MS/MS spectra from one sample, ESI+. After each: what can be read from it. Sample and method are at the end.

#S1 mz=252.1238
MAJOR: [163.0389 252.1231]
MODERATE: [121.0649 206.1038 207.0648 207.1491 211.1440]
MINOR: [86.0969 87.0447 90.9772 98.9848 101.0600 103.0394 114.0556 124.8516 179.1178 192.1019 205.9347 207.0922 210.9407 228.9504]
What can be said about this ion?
Tentative composition C13H18NO4+. Estimated probability 0.78. RT 2.6 min.
Fragment ions: 121.0649 = C8H9O+; 163.0389 = C9H7O3+; 207.0648 = C11H11O4+; 252.1231 = C13H18NO4+ precursor

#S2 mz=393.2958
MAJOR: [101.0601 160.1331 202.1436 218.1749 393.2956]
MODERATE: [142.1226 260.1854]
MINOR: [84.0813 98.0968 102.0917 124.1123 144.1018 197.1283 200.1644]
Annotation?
Ranked ion formulas (unconfirmed): C19H41N2O6+, score 0.82. Under C19H41N2O6+: fragment formulas: 260.1854 C13H26NO4+, 218.1749 C11H24NO3+, 202.1436 C10H20NO3+, 160.1331 C8H18NO2+, 142.1226 C8H16NO+, 101.0601 C5H9O2+, 84.0813 C5H10N+. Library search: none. RT 2.7 min.

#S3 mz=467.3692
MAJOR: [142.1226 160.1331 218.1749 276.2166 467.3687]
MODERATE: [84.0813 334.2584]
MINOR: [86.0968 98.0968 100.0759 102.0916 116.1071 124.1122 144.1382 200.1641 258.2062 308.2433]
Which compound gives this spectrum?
Tentative composition C23H51N2O7+. Estimated probability 0.66. RT 2.7 min.
Fragment ions: 84.0813 = C5H10N+; 102.0916 = C5H12NO+; 142.1226 = C8H16NO+; 160.1331 = C8H18NO2+; 218.1749 = C11H24NO3+; 276.2166 = C14H30NO4+; 334.2584 = C17H36NO5+; 467.3687 = C23H51N2O7+ precursor

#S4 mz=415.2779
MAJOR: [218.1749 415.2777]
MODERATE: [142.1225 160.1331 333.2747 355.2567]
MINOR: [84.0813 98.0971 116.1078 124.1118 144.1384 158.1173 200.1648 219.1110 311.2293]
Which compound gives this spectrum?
Tentative composition C19H40N2NaO6+. Estimated probability 0.50. RT 2.7 min.
Fragment ions: 142.1225 = C8H16NO+; 160.1331 = C8H18NO2+; 218.1749 = C11H24NO3+; 333.2747 = C17H37N2O4+; 355.2567 = C17H36N2NaO4+; 415.2777 = C19H40N2NaO6+ precursor

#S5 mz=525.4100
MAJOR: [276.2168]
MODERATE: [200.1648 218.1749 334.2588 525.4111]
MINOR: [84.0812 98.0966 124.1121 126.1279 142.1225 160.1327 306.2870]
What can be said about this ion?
C26H57N2O8+; most likely C26H56N2O8 as [M+H]+. No structure assigned. Class: Organooxygen compounds. Estimated probability 0.79. RT 2.7 min.
Ranked candidates for C26H56N2O8 [M+H]+: CC(O)COC(C)CN(CCN(CC(C)OCC(C)O)CC(C)OCC(C)O)CC(C)OCC(C)O, p=48%; CC(CO)OCC(C)N(CCN(CC(C)OC(C)CO)C(C)COC(C)CO)CC(C)OC(C)CO, p=4%; none of these, p=48%
Fragment ions: 142.1225 = C8H16NO+; 200.1648 = C11H22NO2+; 218.1749 = C11H24NO3+; 276.2168 = C14H30NO4+; 334.2588 = C17H36NO5+; 525.4111 = C26H57N2O8+ precursor

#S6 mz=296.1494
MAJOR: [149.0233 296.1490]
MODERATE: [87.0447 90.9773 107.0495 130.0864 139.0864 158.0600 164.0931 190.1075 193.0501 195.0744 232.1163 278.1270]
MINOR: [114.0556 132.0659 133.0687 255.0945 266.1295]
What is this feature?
Tentative composition C15H22NO5+. Estimated probability 0.53. RT 2.7 min.
Fragment ions: 87.0447 = C4H7O2+; 107.0495 = C7H7O+; 130.0864 = C6H12NO2+; 149.0233 = C8H5O3+; 158.0600 = C10H8NO+; 164.0931 = C6H14NO4+; 190.1075 = C8H16NO4+; 193.0501 = C10H9O4+; 296.1490 = C15H22NO5+ precursor

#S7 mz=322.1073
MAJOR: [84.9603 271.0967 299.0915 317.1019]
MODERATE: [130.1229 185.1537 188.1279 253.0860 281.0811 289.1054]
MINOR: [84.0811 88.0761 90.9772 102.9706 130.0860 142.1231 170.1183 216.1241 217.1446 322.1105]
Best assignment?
Probably not a sample metabolite as such: calcium adduct ion, CaC13H20N3O4+. Estimated probability 0.53. RT 2.7 min.

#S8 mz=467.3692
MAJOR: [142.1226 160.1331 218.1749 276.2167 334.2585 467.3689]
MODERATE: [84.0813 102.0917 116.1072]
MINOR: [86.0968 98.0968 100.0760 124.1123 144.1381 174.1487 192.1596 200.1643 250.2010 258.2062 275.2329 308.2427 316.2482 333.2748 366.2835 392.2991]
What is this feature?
Fragments with one fitting formula: 116.1072 C6H14NO+, 102.0917 C5H12NO+, 98.0968 C6H12N+, 84.0813 C5H10N+. Commonly read as 84.0813 (lysine or pipecolate immonium), though other structures fit. Ranked ion formulas (unconfirmed): C23H51N2O7+, score 0.09. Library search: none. RT 2.8 min.

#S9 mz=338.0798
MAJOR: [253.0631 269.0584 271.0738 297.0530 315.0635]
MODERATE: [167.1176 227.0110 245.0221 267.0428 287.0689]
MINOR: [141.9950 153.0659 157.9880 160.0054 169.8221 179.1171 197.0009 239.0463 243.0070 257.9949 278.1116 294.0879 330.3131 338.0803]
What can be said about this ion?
Probably not a sample metabolite as such: iron adduct ion, FeC13H20N3O4+. This scan alone may not settle the call. Estimated probability 0.76. RT 2.8 min.

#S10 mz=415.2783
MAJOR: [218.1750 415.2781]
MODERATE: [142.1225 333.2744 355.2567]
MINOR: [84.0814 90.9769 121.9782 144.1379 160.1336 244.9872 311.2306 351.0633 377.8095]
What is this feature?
Tentative composition C19H40N2NaO6+. Estimated probability 0.50. RT 2.8 min.
Fragment ions: 142.1225 = C8H16NO+; 160.1336 = C8H18NO2+; 218.1750 = C11H24NO3+; 311.2306 = C15H32N2NaO3+; 333.2744 = C17H37N2O4+; 355.2567 = C17H36N2NaO4+; 415.2781 = C19H40N2NaO6+ precursor

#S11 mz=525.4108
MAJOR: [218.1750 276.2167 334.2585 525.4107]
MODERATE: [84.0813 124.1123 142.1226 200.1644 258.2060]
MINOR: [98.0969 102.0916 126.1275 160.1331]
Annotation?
C26H57N2O8+; most likely C26H56N2O8 as [M+H]+. No structure assigned. Class: Organooxygen compounds. Estimated probability 0.80. RT 2.8 min.
Ranked candidates for C26H56N2O8 [M+H]+: CC(O)COC(C)CN(CCN(CC(C)OCC(C)O)CC(C)OCC(C)O)CC(C)OCC(C)O, p=48%; CC(CO)OCC(C)N(CCN(CC(C)OC(C)CO)C(C)COC(C)CO)CC(C)OC(C)CO, p=4%; none of these, p=48%
Fragment ions: 84.0813 = C5H10N+; 124.1123 = C8H14N+; 142.1226 = C8H16NO+; 160.1331 = C8H18NO2+; 200.1644 = C11H22NO2+; 218.1750 = C11H24NO3+; 258.2060 = C14H28NO3+; 276.2167 = C14H30NO4+; 334.2585 = C17H36NO5+; 525.4107 = C26H57N2O8+ precursor

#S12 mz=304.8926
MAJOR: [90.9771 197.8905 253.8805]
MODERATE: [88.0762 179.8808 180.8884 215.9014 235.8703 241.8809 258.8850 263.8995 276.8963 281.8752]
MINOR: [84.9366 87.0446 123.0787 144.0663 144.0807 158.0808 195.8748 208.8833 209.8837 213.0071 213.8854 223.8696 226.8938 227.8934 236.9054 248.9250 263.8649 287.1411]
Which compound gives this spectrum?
Reads as inorganic or metal-containing ion. Estimated probability 0.80. RT 2.8 min.

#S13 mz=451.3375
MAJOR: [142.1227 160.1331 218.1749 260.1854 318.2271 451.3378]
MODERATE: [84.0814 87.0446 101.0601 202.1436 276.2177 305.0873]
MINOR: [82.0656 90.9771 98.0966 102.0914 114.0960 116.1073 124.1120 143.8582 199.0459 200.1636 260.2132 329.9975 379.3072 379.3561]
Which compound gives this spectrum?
Fragments with one fitting formula: 142.1227 C8H16NO+, 101.0601 C5H9O2+, 87.0446 C4H7O2+, 84.0814 C5H10N+. Ranked ion formulas (unconfirmed): C22H47N2O7+, score 0.45. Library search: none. RT 2.8 min.

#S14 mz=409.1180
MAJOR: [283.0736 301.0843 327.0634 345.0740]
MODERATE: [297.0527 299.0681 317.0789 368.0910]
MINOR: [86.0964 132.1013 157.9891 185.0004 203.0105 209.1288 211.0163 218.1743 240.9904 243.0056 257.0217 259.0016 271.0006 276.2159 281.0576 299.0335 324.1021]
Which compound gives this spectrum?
Probably not a sample metabolite as such: iron adduct ion, FeC18H27NO6+. Estimated probability 0.61. RT 2.8 min.

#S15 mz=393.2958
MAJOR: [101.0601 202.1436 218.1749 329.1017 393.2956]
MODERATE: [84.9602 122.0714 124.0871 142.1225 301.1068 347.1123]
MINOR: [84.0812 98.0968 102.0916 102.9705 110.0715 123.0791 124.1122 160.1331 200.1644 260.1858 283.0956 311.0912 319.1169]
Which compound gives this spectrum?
Fragments with one fitting formula: 124.0871 C6H10N3+, 122.0714 C6H8N3+, 101.0601 C5H9O2+. No confident formula. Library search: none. RT 2.8 min.

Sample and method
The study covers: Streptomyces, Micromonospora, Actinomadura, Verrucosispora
Instrument: Q Exactive
Sample: time: 7 days; extract: ethyl acetate; material: bacterial culture crude extract; method: Q Exactive, C18, positive mode; strain: PTE-011; medium: medium A1
Data set: Bacterial extracts from Spur Estremadura
Keywords: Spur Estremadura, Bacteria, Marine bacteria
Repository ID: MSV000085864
